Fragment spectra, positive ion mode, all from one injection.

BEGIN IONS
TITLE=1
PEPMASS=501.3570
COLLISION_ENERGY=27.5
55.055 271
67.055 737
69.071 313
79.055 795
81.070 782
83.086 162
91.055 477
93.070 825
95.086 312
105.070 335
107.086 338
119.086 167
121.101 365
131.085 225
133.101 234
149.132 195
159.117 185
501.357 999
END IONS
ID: Best ion formula, uncertain: C31H49O5+.

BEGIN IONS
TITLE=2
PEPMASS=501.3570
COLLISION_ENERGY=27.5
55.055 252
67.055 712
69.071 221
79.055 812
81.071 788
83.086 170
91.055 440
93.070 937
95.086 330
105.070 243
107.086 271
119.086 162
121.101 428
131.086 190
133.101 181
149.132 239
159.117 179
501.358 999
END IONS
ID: Best ion formula, uncertain: C31H49O5+.

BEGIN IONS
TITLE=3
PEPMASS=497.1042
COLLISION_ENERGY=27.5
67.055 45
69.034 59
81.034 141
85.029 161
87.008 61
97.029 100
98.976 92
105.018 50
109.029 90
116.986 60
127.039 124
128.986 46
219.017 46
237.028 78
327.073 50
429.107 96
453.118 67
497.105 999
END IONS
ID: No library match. No formula scored well. Low-mass fragments fit 127.039 C6H7O3+, 85.029 C4H5O2+, 81.034 C5H5O+.

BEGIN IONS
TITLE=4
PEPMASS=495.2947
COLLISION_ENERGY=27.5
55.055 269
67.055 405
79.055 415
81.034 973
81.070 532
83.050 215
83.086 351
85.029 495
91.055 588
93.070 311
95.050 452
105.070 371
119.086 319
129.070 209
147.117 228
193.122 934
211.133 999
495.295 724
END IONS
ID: Best ion formula, uncertain: C27H43O8+. Estimated probability 0.83.

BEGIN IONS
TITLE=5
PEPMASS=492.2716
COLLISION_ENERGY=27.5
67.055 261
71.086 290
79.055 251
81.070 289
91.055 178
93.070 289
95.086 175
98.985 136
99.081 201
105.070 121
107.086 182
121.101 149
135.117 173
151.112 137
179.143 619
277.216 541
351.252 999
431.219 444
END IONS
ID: Best ion formula, uncertain: C23H43NO8P+. Class: Glycerophospholipids. Estimated probability 0.78.

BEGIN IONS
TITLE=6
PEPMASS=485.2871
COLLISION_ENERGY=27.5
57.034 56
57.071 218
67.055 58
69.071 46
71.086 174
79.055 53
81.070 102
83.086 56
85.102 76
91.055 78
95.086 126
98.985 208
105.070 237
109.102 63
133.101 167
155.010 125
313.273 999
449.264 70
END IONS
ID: Tentatively the lipid LPG 16:0 (C22H45O9P, [M+H]+). Estimated probability 0.64.

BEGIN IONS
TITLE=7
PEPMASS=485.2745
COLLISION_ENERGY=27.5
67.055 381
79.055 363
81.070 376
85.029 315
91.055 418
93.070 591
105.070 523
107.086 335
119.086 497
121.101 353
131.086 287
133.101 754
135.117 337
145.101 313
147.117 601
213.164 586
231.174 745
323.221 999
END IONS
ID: Tentatively the lipid MGMG 16:4 (C25H40O9, [M+H]+). Estimated probability 0.57.

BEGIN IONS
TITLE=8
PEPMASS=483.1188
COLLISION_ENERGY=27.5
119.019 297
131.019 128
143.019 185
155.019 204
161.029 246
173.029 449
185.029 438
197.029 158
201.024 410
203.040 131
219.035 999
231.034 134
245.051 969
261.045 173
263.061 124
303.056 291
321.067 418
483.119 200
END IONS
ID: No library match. No formula scored well. Mass differences fit C6H10O5 to 321.067, C6H12O6 to 303.056.

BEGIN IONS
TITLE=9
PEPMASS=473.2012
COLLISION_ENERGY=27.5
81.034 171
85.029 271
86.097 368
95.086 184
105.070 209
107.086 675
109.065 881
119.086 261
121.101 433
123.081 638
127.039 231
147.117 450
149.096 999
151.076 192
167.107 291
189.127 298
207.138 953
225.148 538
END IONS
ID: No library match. No formula scored well. Mass differences fit C12H20O10 to 149.096. Low-mass fragments fit 149.096 C10H13O+, 109.065 C7H9O+, 107.086 C8H11+.

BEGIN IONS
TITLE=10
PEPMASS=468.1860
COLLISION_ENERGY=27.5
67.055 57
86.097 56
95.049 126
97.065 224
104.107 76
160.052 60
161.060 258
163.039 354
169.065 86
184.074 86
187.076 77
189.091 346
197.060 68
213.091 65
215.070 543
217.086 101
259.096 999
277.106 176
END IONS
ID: Best ion formula, uncertain: C22H30NO10+. Estimated probability 0.83.

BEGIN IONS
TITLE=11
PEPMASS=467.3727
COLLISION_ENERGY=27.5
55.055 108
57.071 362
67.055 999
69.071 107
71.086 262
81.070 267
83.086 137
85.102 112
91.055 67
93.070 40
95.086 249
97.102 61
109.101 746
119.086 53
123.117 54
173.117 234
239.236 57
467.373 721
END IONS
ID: Best ion formula, uncertain: C28H51O5+. Estimated probability 0.81.

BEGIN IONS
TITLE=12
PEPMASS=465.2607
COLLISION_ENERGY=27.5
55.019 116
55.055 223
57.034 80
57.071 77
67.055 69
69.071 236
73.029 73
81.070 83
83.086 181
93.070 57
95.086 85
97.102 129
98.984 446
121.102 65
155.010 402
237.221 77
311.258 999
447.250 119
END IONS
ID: Tentatively the lipid LPG 16:1 (C22H43O9P, [M+H-H2O]+). Estimated probability 0.59.

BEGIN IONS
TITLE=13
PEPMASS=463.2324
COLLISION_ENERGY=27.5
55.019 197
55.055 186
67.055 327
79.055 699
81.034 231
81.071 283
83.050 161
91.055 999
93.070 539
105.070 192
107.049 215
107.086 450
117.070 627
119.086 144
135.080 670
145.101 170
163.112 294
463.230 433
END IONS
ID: Best ion formula, uncertain: C25H35O8+. Estimated probability 0.84.

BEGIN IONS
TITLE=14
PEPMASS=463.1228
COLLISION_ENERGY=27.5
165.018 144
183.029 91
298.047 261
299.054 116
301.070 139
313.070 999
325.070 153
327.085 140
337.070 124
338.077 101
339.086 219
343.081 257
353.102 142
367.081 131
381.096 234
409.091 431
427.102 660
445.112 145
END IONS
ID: Best ion formula, uncertain: C22H23O11+. This spectrum alone may not be enough to confirm it. Estimated probability 0.74.

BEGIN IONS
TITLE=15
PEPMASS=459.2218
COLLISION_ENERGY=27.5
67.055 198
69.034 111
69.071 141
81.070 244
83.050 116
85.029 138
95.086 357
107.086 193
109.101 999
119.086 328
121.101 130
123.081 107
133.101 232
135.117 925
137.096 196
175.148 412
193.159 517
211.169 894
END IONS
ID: Tentatively CC1=CC(=O)CC(C)(C)C1CCC(C)OC1OC(COC(=O)CC(=O)O)C(O)C(O)C1O or a related isomer (C22H34O10, [M+H]+). Class: Fatty Acyls. Estimated probability 0.68.
Structure candidates for C22H34O10 [M+H]+, most likely first: CC1=CC(=O)CC(C)(C)C1CCC(C)OC1OC(COC(=O)CC(=O)O)C(O)C(O)C1O 68%; none of these 32%

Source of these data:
Source given for the study: Oenanthe javanica
MS platform: Q Exactive
Data set: Reference metabolome of Oenanthe javanica, several tissues, redundant spectra removed
